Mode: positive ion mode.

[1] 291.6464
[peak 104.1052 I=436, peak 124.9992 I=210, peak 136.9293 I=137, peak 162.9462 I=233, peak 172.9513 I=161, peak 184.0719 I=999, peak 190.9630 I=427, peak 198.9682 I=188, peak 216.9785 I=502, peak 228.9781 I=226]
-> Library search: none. Formula: undetermined. Elutes at 6.3 min.

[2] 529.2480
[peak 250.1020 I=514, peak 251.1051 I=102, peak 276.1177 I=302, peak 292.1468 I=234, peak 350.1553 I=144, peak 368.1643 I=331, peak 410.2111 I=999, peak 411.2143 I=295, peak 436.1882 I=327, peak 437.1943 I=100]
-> Likely COC(=O)CC(O)CCn1c(-c2ccc(F)cc2)c(-c2ccccc2)c(C(=O)Nc2ccccc2)c1C(C)C (C32H33FN2O4, [M+H]+). Class: Pyrroles. (p = 0.76). Elutes at 6.5 min.
Fragment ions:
- 250.1020: C17H13FN+
- 276.1177: C19H15FN+
- 292.1468: C20H19FN+
- 350.1553: C22H21FNO2+
Possible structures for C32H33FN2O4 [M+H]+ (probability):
- COC(=O)CC(O)CCn1c(-c2ccc(F)cc2)c(-c2ccccc2)c(C(=O)Nc2ccccc2)c1C(C)C 0.76
- other 0.24

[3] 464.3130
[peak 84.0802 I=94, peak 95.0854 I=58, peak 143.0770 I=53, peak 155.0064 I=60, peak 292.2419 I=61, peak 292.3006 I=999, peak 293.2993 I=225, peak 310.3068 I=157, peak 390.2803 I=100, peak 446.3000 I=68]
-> Tentative composition C23H47NO6P+. A better scan would help confirm this. Elutes at 6.8 min.

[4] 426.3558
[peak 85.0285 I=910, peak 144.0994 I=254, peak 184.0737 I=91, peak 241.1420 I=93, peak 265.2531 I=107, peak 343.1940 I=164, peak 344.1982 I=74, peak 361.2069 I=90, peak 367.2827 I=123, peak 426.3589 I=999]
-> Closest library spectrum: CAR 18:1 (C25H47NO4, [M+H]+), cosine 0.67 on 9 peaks; too weak to name it. Candidate ion formulas, none certain: C25H48NO4+ (score 0.26, explains 39%). Precursor loses C3H9N to 367.2827. By mass alone: 85.0285 C4H5O2+. Elutes at 6.9 min.

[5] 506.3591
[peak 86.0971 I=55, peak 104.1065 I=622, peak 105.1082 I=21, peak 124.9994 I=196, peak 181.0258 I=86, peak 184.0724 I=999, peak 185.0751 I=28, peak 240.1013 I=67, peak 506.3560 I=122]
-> Tentatively the lipid LPC O-18:2 (C26H52NO6P, [M+H]+). (p = 0.51). Elutes at 6.9 min.
Fragment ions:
- 86.0971: C5H12N+
- 104.1065: C5H14NO+
- 124.9994: C2H6O4P+
- 181.0258: C5H10O5P+
- 184.0724: C5H15NO4P+
- 506.3560: C26H53NO6P+ (precursor)

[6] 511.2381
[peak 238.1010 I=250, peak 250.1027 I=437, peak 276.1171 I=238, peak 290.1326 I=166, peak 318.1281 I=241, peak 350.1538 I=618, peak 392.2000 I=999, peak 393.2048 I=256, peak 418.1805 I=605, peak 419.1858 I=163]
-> Tentative composition C32H32FN2O3+. A better scan would help confirm this. (p = 0.77). Elutes at 7.1 min.
Fragment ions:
- 238.1010: C16H13FN+
- 250.1027: C17H13FN+
- 276.1171: C19H15FN+
- 290.1326: C20H17FN+
Possible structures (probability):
- COC(=O)CC(O)CCn1c(-c2ccc(F)cc2)c(-c2ccccc2)c(C(=O)Nc2ccccc2)c1C(C)C as [M+H-H2O]+ 0.28
- CC(C)c1c(C(=O)Nc2ccccc2)c(-c2ccccc2)c(-c2ccc(F)cc2)n1CCC1CCC(=O)O1 as [M+H]+ 0.09
- other 0.63

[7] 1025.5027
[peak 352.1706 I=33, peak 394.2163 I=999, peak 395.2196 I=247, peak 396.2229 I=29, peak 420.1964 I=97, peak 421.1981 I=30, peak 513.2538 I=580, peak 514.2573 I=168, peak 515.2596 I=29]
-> Likely formula C32H33FN2O3 ([2M+H]+, ion C64H67F2N4O6+). Class: Pyrroles. This ion alone may not settle the call. (p = 0.83). Elutes at 7.2 min.

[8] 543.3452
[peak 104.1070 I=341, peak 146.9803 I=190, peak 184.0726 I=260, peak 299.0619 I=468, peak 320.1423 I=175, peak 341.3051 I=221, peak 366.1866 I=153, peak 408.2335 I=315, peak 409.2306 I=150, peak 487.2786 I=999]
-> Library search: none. Formula: undetermined. Precursor loses C4H8 to 487.2786. By mass alone: 104.1070 C5H14NO+. Commonly read as 104.1070 (choline), though other structures fit. Elutes at 7.3 min.

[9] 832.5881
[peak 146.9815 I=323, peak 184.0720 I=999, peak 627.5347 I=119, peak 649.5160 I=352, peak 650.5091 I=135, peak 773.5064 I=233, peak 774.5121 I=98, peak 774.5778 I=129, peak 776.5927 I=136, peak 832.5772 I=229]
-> Tentative composition C46H84NNaO8P+. Class: Glycerophospholipids. (p = 0.61). Elutes at 7.3 min.
Fragment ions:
- 146.9815: C2H5NaO4P+
- 773.5064: C43H75NaO8P+ (C3H9N lost)
- 832.5772: C46H84NNaO8P+ (precursor)

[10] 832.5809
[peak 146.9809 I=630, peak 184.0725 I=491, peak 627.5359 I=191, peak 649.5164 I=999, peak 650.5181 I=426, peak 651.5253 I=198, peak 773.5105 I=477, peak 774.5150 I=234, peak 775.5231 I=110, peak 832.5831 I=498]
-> Tentative composition C46H84NNaO8P+. Class: Glycerophospholipids. (p = 0.61). Elutes at 8.2 min.
Fragment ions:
- 146.9809: C2H5NaO4P+
- 775.5231: C43H77NaO8P+ (C3H7N lost)
- 832.5831: C46H84NNaO8P+ (precursor)

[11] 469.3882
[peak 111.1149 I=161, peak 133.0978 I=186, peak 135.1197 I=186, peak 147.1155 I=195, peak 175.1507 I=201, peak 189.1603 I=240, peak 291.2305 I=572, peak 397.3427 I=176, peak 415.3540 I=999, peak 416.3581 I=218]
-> Tentative composition C28H53O5+. A better scan would help confirm this. Some main peaks are unassigned, so the spectrum may be mixed. Elutes at 8.3 min.

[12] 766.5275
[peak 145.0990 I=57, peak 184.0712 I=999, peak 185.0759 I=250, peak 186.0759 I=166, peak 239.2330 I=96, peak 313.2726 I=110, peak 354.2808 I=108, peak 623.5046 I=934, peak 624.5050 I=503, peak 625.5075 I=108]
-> Tentative composition C43H75NO8P+. The selected precursor is its M+2 isotope peak. Elutes at 9.0 min.

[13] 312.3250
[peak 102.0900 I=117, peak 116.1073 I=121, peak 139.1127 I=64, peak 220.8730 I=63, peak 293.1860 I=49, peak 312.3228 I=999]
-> Likely formula C20H41NO ([M+H]+, ion C20H42NO+). (p = 0.71). Elutes at 9.1 min.
Fragment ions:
- 102.0900: C5H12NO+
- 116.1073: C6H14NO+
- 312.3228: C20H42NO+ (precursor)
Possible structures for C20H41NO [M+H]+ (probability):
- Icosanamide, CCCCCCCCCCCCCCCCCCCC(N)=O 0.11
- N,N-dimethyloctadecanamide, CCCCCCCCCCCCCCCCCC(=O)N(C)C 0.05
- N-butylhexadecanamide, CCCCCCCCCCCCCCCC(=O)NCCCC 0.04
- N-pentadecylpentanamide, CCCCCCCCCCCCCCCNC(=O)CCCC 0.03
- other 0.77

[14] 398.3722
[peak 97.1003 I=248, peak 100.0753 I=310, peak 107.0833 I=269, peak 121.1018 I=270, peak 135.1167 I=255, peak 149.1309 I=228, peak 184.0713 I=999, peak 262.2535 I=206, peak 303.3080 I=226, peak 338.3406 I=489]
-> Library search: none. Formula: undetermined. By mass alone: 135.1167 C10H15+, 97.1003 C7H13+. Elutes at 9.1 min.

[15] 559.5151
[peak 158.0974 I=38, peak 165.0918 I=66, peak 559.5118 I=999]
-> The ion is C34H68N2NaO2+. This ion alone may not settle the call. Elutes at 11.2 min.

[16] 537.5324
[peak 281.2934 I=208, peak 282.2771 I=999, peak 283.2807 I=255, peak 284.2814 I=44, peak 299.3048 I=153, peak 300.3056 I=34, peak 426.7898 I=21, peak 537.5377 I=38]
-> [M+H]+ of C34H68N2O2; a weak lead is N-[2-(hexadecanoylamino)ethyl]hexadecanamide, CCCCCCCCCCCCCCCC(=O)NCCNC(=O)CCCCCCCCCCCCCCC or something close to it. Class: Fatty Acyls. (p = 0.68). Elutes at 11.2 min.
Fragment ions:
- 281.2934: C18H37N2+
- 282.2771: C18H36NO+
- 299.3048: C18H39N2O+
- 537.5377: C34H69N2O2+ (precursor)
Possible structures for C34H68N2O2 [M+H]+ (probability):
- N-[2-(hexadecanoylamino)ethyl]hexadecanamide, CCCCCCCCCCCCCCCC(=O)NCCNC(=O)CCCCCCCCCCCCCCC 0.68
- other 0.32

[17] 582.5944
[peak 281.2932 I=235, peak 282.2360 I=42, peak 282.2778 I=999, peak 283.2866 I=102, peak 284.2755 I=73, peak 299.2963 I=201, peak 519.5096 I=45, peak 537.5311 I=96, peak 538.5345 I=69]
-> [M+NH4]+ of C36H72N2O2; a weak lead is N-[2-(hexadecanoylamino)ethyl]octadecanamide, CCCCCCCCCCCCCCCCCC(=O)NCCNC(=O)CCCCCCCCCCCCCCC or something close to it. (p = 0.68). Elutes at 11.3 min.
Fragment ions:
- 281.2932: C18H37N2+
- 282.2778: C18H36NO+
- 537.5311: C34H69N2O2+ (C2H7N lost)
Possible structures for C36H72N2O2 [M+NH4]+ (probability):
- N-[2-(hexadecanoylamino)ethyl]octadecanamide, CCCCCCCCCCCCCCCCCC(=O)NCCNC(=O)CCCCCCCCCCCCCCC 0.68
- other 0.32

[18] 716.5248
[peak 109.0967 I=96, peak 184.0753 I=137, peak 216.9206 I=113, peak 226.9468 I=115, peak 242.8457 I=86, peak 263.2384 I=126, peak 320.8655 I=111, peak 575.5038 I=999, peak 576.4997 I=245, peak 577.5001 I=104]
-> Tentative composition C39H75NO8P+. Class: Glycerophospholipids. (p = 0.87). Elutes at 12.1 min.
Fragment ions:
- 184.0753: C12H10NO+
- 575.5038: C37H67O4+

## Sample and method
Organism: Homo sapiens
Mass spectrometer: maXis
Material: plasma
Project: S aureus infection biomarkers
